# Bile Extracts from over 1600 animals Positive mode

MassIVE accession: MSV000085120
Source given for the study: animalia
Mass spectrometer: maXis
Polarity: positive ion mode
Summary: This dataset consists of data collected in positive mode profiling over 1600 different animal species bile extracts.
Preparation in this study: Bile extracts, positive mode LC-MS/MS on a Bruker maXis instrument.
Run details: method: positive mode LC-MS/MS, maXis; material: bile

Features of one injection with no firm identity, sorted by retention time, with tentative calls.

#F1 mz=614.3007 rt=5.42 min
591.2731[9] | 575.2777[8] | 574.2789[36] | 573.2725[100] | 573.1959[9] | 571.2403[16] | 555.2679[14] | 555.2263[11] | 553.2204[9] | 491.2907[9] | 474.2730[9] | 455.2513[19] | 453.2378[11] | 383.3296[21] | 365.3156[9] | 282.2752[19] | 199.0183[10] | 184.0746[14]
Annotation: Neutral losses: C3H9N to 555.2263.

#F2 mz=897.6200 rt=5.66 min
861.5902[7] <C52H81N2O8+ (2 H2O lost)> | 843.5797[4] | 433.3146[5] <C23H45O7+> | 432.3072[23] <C26H42NO4+> | 431.2960[7] | 430.2907[19] | 416.3015[4] | 415.3014[28] | 414.2981[100] <C26H40NO3+> | 413.2851[23] | 412.2831[89] <C26H38NO3+> | 339.2680[9] <C24H35O+> | 338.2518[6] | 337.2468[16] <C19H33N2O3+> | 319.2402[5] <C24H31+> | 175.1470[4] <C13H19+> | 161.1319[5] <C12H17+> | 158.0806[6] <C7H12NO3+>
Annotation: Best ion formula, uncertain: C52H85N2O10+. This scan alone may not settle the call. (p = 0.71).
Possible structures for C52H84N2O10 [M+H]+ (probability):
- CC(CCC(=O)NCC(=O)O)C1CCC2C3C(O)CC4CC(OC(=O)CNC(=O)CCC(C)C5CCC6C7C(O)CC8CC(O)CCC8(C)C7CC(O)C56C)CCC4(C)C3CCC12C (in silico) 0.08
- CC(CCC(=O)NCC(=O)OC1CCC2(C)C(C1)CC(O)C1C2CC(O)C2(C)C(C(C)CCC(=O)NCC(=O)O)CCC12)C1CCC2C3CCC4CC(O)CCC4(C)C3CC(O)C12C (in silico) 0.03
- not listed 0.89

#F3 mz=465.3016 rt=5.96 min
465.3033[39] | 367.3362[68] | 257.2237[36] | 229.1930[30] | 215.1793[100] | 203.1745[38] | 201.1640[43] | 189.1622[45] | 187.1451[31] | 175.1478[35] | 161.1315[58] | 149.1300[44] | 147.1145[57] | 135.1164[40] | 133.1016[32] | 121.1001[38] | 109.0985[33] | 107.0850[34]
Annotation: Likely formula C27H48O6S ([M+H-2H2O]+, ion C27H45O4S+).

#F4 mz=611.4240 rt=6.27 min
318.2111[15] | 317.2066[100] <C18H30NaO3+> | 184.0730[12] <C9H12O4+•>
Annotation: Best ion formula, uncertain: C36H60NaO6+. (p = 0.55)

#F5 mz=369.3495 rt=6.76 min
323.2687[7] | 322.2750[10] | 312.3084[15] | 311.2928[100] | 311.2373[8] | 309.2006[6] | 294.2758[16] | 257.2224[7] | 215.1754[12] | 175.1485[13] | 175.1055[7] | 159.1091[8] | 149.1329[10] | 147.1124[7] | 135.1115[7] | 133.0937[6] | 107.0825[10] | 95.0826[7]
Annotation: Ion formula C27H45+; adduct and structure open. This scan alone may not settle the call. Some main peaks are unassigned, so the spectrum may be mixed.

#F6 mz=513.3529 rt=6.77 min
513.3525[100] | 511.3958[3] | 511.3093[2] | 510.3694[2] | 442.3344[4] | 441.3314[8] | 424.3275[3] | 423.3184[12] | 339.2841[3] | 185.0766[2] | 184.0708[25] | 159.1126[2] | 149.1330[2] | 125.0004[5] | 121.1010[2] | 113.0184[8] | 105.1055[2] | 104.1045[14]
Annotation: By mass alone: 121.1010 C9H13+.

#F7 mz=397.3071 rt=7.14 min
295.2431[25] | 285.2552[34] <C21H33+ (C6H8O2 lost)> | 257.2244[26] <C19H29+ (C8H12O2 lost)> | 255.2106[100] <C19H27+ (C8H14O2 lost)> | 215.1791[19] <C16H23+ (C11H18O2 lost)> | 203.1752[17] | 201.1615[22] | 189.1623[26] <C14H21+> | 187.1471[37] <C14H19+> | 175.1468[26] <C13H19+> | 173.1280[23] | 163.1471[16] <C12H19+> | 161.1323[22] <C12H17+> | 159.1174[26] | 147.1147[35] | 145.0974[18] | 109.0997[20] <C8H13+> | 107.0857[16] <C8H11+>
Annotation: Best ion formula, uncertain: C27H41O2+. (p = 0.80)

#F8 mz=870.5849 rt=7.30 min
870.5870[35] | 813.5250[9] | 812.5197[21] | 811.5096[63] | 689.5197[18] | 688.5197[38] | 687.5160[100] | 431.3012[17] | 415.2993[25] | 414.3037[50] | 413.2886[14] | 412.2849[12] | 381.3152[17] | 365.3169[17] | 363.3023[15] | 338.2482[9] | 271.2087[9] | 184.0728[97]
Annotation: Neutral losses: C3H9N to 811.5096.

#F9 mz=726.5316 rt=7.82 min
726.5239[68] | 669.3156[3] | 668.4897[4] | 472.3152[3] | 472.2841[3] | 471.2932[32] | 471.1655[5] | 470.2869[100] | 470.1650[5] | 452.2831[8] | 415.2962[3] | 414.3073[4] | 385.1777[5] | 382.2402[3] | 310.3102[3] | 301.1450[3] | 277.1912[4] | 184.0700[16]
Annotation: Best ion formula, uncertain: C41H75NO7P+. The selected precursor is its M+2 isotope peak.

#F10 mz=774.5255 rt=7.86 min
774.5326[28] <precursor> | 770.5369[2] | 757.5374[4] | 756.5311[5] | 588.4696[2] | 493.2770[4] | 492.2681[16] <C23H43NO8P+> | 492.1382[2] | 485.2328[2] | 471.2970[2] | 470.2841[5] <C21H45NO8P+> | 455.2835[3] | 454.2976[15] | 437.1889[2] | 314.1277[2] | 201.1581[3] | 185.0729[7] | 184.0715[100] <C5H15NO4P+>
Annotation: Likely the lipid PS 35:2 (C41H76NO10P, [M+H]+). (p = 0.76)

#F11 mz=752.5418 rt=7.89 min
752.5430[53] <precursor> | 750.4934[2] | 677.5152[3] | 570.5153[3] | 487.2805[2] | 472.2962[10] | 471.2874[31] | 470.2861[100] | 453.2858[3] | 452.2742[7] <C26H39NNaO4+> | 412.2849[5] | 337.2456[2] | 184.0734[16]
Annotation: Likely formula C44H75NO7 ([M+Na]+, ion C44H75NNaO7+). (p = 0.81).
Possible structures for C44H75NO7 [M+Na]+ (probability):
- CCCCCCCCC=CCCCCCCCC(=O)OC1CCC2(C)C(C1)CC(O)C1C2CC(O)C2(C)C(C(C)CCC(=O)NCC(=O)O)CCC12 (in silico) 0.14
- CCCCCCCCC=CCCCCCCCC(=O)OC1CC2CC(O)CCC2(C)C2CC(O)C3(C)C(C(C)CCC(=O)NCC(=O)O)CCC3C12 (in silico) 0.05
- not listed 0.81

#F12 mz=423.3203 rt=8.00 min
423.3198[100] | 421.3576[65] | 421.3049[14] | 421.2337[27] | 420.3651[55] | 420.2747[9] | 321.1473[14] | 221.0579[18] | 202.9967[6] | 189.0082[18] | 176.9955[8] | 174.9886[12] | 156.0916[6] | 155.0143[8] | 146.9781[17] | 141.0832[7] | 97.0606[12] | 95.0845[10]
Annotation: Best ion formula, uncertain: C27H44NaO2+. This ion alone may not settle the call.

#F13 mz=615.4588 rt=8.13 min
615.4554[89] <precursor> | 613.4258[8] | 544.2582[7] | 470.3157[6] | 341.2737[5] | 337.2303[8] | 336.2145[12] | 336.1773[5] | 335.2183[100] | 335.1700[15] | 330.2389[6] | 329.2354[46] | 321.2286[6] | 317.2107[22] <C20H29O3+> | 303.2325[8] | 303.1978[6] | 235.1324[18] <C14H19O3+> | 141.0217[6]
Annotation: Likely formula C36H64O6 ([M+Na]+, ion C36H64NaO6+). Likely class: Fatty Acyls. This scan alone may not settle the call. (p = 0.89)

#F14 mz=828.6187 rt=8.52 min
810.6010[6] | 415.2937[9] | 414.3002[45] | 381.3024[9] | 380.3006[23] | 379.2993[100] <C27H39O+> | 379.2278[7] | 339.2682[12] | 321.2590[9] | 321.2339[9] | 269.1912[7] | 264.1541[8] | 215.1503[5] | 201.1624[10] <C15H21+> | 200.9477[5] | 185.0755[6] | 184.0733[86] <C5H15NO4P+> | 161.1331[6]
Annotation: Best ion formula, uncertain: C48H88NNaO6P+. This ion alone may not settle the call. (p = 0.59)

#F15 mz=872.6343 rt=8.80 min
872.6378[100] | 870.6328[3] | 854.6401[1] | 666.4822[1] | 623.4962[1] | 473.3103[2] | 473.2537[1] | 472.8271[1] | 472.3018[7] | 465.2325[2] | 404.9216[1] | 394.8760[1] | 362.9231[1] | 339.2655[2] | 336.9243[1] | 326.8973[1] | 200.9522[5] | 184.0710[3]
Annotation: Best ion formula, uncertain: C48H91NO10P+.

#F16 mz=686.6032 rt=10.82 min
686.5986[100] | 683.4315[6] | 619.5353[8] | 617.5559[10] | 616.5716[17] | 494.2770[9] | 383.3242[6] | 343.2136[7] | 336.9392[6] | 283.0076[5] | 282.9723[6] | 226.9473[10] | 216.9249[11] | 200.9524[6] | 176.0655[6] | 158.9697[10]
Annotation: Likely inorganic or metal-containing ion. (p = 0.65)
